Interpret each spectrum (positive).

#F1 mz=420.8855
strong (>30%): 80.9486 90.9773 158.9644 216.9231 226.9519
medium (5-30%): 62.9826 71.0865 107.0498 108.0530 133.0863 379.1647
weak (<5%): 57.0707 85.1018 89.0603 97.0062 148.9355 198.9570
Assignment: Reads as inorganic or metal-containing ion. Estimated probability 0.80. RT = 1373 s Energy setting: 27.5.

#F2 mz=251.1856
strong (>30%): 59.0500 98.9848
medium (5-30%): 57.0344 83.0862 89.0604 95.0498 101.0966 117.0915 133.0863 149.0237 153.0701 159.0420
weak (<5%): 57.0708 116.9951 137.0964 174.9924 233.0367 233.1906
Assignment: Ion C12H27O5+, likely [M+H]+ of C12H26O5; structure open. The spectrum may be mixed. RT = 1373 s Energy setting: 27.5.

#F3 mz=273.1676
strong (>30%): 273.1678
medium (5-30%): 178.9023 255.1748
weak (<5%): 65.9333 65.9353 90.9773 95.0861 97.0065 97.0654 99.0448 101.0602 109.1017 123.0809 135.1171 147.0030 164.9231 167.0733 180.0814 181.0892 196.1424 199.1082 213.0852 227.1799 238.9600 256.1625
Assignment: Ion formula C12H26NaO5+; adduct and structure open. Another ion of the same compound would help confirm this. The spectrum may be mixed. RT = 1374 s Energy setting: 27.5.

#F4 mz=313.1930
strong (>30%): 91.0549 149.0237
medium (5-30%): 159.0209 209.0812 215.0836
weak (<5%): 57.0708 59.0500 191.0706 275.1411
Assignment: By mass alone: 91.0549 C7H7+. Possible markers: 91.0549 (benzyl or tropylium). Tentative formulas, best first: C17H30O3P+, score 0.21. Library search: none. The spectrum may be mixed. RT = 1374 s Energy setting: 27.5.

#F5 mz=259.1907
strong (>30%): 101.0603 [C5H9O2+] 111.0445 [C6H7O2+] 129.0186 129.0550 [C6H9O3+] 147.0654 [C6H11O4+]
medium (5-30%): 57.0708 [C4H9+] 66.0777 171.1019 [C9H15O3+ (loss of C5H12O)] 185.1177 [C10H17O3+ (loss of C4H10O)] 189.1126 [C9H17O4+ (loss of C5H10)] 245.1750 [C13H25O4+ (loss of CH2)]
weak (<5%): 62.9826 71.0864 83.0498 95.0860 97.0081 147.1171 167.0735 185.0813 217.1591 231.1594
Assignment: Ion C14H27O4+, likely [M+H]+ of C14H26O4; structure open. Class: Fatty Acyls. Estimated probability 0.99. RT = 1374 s Energy setting: 27.5.
Possible structures for C14H26O4 [M+H]+ (probability): Diisobutyl adipate, CC(C)COC(=O)CCCCC(=O)OCC(C)C 0.30 | dibutyladipate, CCCCOC(=O)CCCCC(=O)OCCCC 0.21 | none of these 0.49

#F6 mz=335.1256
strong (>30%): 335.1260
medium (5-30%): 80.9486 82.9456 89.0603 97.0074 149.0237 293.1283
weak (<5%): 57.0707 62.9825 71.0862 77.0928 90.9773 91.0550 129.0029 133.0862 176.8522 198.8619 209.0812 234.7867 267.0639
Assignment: Ion formula C19H20NaO4+; adduct and structure open. Another ion of the same compound would help confirm this. RT = 1375 s Energy setting: 27.5.

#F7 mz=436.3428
strong (>30%): 71.0863 [C5H11+] 96.9224 149.0236 [C8H5O3+] 167.0342 [C8H7O4+] 232.9081
medium (5-30%): 57.0707 [C4H9+] 74.0972 89.0603 90.9772 97.0056 97.0089 102.1284 106.1467 128.9538 164.9209 191.0706 [C11H11O3+] 196.1064 202.7877 209.0812 [C11H13O4+] 219.7666 289.1239 303.8067 428.1816
Assignment: [M+NH4]+ of C26H42O4; a weak lead is Diisononyl phthalate, CC(C)CCCCCCOC(=O)c1ccccc1C(=O)OCCCCCCC(C)C or something close to it. Class: Benzene and substituted derivatives. Estimated probability 0.65. RT = 1376 s Energy setting: 27.5.
Possible structures for C26H42O4 [M+NH4]+ (probability): Diisononyl phthalate, CC(C)CCCCCCOC(=O)c1ccccc1C(=O)OCCCCCCC(C)C 0.26 | 3-O-pentadecyl 1-O-propyl benzene-1,3-dicarboxylate, CCCCCCCCCCCCCCCOC(=O)c1cccc(C(=O)OCCC)c1 0.03 | Dinonyl phthalate, CCCCCCCCCOC(=O)c1ccccc1C(=O)OCCCCCCCCC 0.03 | Octyl decyl phthalate, CCCCCCCCCCOC(=O)c1ccccc1C(=O)OCCCCCCCC 0.03 | none of these 0.65

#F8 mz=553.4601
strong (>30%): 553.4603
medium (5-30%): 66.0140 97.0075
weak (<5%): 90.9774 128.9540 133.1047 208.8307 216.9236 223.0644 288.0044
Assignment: Ion formula C35H62NaO3+; adduct and structure open. Another ion of the same compound would help confirm this. RT = 1376 s Energy setting: 27.5.

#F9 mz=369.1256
strong (>30%): 95.0862 [C7H11+] 109.1017 [C8H13+] 135.1171 [C10H15+] 147.1171 [C11H15+] 161.1328 [C12H17+] 327.0786 [C18H16O4P+ (loss of C3H6)]
medium (5-30%): 57.0708 [C4H9+] 69.0707 [C5H9+] 71.0863 [C5H11+] 81.0706 [C6H9+] 83.0862 [C6H11+] 85.1019 [C6H13+] 97.1018 [C7H13+] 107.0861 [C8H11+] 111.1173 [C8H15+] 121.1016 [C9H13+] 123.1172 [C9H15+] 133.1015 [C10H13+] 137.1327 149.1328 [C11H17+] 163.1484 175.1485 189.1642 201.1640 203.1799 205.1954 215.1798 217.1955 219.2111 229.1956 233.2270 243.2112 257.2268 259.2426 273.2581 287.2738
Assignment: Tentatively 2-Isopropylphenyl diphenyl phosphate, CC(C)c1ccccc1OP(=O)(Oc1ccccc1)Oc1ccccc1 (C21H21O4P, [M+H]+). This scan alone may not settle the call. Estimated probability 0.59. The spectrum may be mixed. RT = 1376 s Energy setting: 27.5.
Possible structures for C21H21O4P [M+H]+ (probability): 2-Isopropylphenyl diphenyl phosphate, CC(C)c1ccccc1OP(=O)(Oc1ccccc1)Oc1ccccc1 0.59 | diphenyl (4-propan-2-ylphenyl) phosphate, CC(C)c1ccc(OP(=O)(Oc2ccccc2)Oc2ccccc2)cc1 0.05 | none of these 0.36

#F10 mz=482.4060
strong (>30%): 89.0604 133.0863
medium (5-30%): 90.9773 97.0084 107.0707 [C4H11O3+] 149.1175 [C7H17O3+] 177.1124 195.1233 [C8H19O5+] 218.9201 239.1495 [C10H23O6+] 283.1756 [C12H27O7+]
weak (<5%): 87.0811 97.0056 227.2005 441.2975
Assignment: Ion C25H56NO7+, likely [M+NH4]+ of C25H52O7; structure open. Class: Organooxygen compounds. Estimated probability 0.90. RT = 1377 s Energy setting: 27.5.
Possible structures for C25H52O7 [M+NH4]+ (probability): CCCCCCCCCCCCCOCCOCCOCCOCCOCCOCCO 0.27 | CCCCCCCCCCCC(C)OCCOCCOCCOCCOCCOCCO (in silico) 0.08 | none of these 0.65

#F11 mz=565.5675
strong (>30%): 282.2797 [C18H36NO+] 310.3108 [C20H40NO+]
medium (5-30%): 97.0058 218.9203 281.2958 [C18H37N2+] 299.3063 [C18H39N2O+] 309.3270 [C20H41N2+] 327.3373 [C20H43N2O+]
weak (<5%): 80.9486 97.0090 216.9225
Assignment: [M+H]+ of C36H72N2O2; probably N-[2-(hexadecanoylamino)ethyl]octadecanamide, CCCCCCCCCCCCCCCCCC(=O)NCCNC(=O)CCCCCCCCCCCCCCC or a near isomer. Estimated probability 0.72. RT = 1377 s Energy setting: 27.5.
Possible structures for C36H72N2O2 [M+H]+ (probability): N-[2-(hexadecanoylamino)ethyl]octadecanamide, CCCCCCCCCCCCCCCCCC(=O)NCCNC(=O)CCCCCCCCCCCCCCC 0.72 | none of these 0.28

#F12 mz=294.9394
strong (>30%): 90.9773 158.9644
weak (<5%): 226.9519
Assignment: Reads as inorganic or metal-containing ion. Estimated probability 0.80. RT = 1378 s Energy setting: 27.5.

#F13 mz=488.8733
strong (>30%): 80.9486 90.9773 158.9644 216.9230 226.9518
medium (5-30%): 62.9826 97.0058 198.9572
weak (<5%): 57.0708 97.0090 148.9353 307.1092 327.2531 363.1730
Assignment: Reads as inorganic or metal-containing ion. Estimated probability 0.80. RT = 1378 s Energy setting: 27.5.

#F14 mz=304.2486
strong (>30%): 111.1173 [C8H15+]
medium (5-30%): 69.0707 [C5H9+] 97.0077 199.1697 [C12H23O2+]
Assignment: [M+NH4]+ of C16H30O4, probably 2,2,4-Trimethyl-1,3-pentadienol diisobutyrate, CC(C)C(=O)OCC(C)(C)C(OC(=O)C(C)C)C(C)C. Class: Carboxylic acids and derivatives. Estimated probability 0.88. RT = 1379 s Energy setting: 27.5.
Possible structures for C16H30O4 [M+NH4]+ (probability): 2,2,4-Trimethyl-1,3-pentadienol diisobutyrate, CC(C)C(=O)OCC(C)(C)C(OC(=O)C(C)C)C(C)C 0.88 | (3-butanoyloxy-2,2,4-trimethylpentyl) butanoate, CCCC(=O)OCC(C)(C)C(OC(=O)CCC)C(C)C 0.04 | none of these 0.08

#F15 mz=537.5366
strong (>30%): 281.2957 [C18H37N2+] 282.2796 [C18H36NO+] 299.3062 [C18H39N2O+]
medium (5-30%): 97.0075 299.0623 300.0615
Assignment: [M+H]+ of C34H68N2O2; probably N-[2-(hexadecanoylamino)ethyl]hexadecanamide, CCCCCCCCCCCCCCCC(=O)NCCNC(=O)CCCCCCCCCCCCCCC or a near isomer. Class: Fatty Acyls. Estimated probability 0.72. RT = 1379 s Energy setting: 27.5.
Possible structures for C34H68N2O2 [M+H]+ (probability): N-[2-(hexadecanoylamino)ethyl]hexadecanamide, CCCCCCCCCCCCCCCC(=O)NCCNC(=O)CCCCCCCCCCCCCCC 0.72 | 2-hexyl-N-[2-(2-hexyldecanoylamino)ethyl]decanamide, CCCCCCCCC(CCCCCC)C(=O)NCCNC(=O)C(CCCCCC)CCCCCCCC 0.04 | none of these 0.24

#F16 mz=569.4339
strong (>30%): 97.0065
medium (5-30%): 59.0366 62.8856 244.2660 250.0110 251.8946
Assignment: Ion formula C35H62KO3+; adduct and structure open. Another ion of the same compound would help confirm this. RT = 1379 s Energy setting: 27.5.

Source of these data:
Sample origin: Homo sapiens
MS platform: Thermo Q Exactive Orbitrap
Preparation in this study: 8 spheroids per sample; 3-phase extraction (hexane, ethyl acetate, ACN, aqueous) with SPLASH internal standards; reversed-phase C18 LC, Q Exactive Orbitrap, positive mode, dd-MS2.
This injection: method: hexane phase; reversed phase C18; positive mode; extract: hexane phase; treatment: adipogenic differentiation cocktail; strain: TERT-hWA; material: Adipocyte spheroids; time: day 0
Data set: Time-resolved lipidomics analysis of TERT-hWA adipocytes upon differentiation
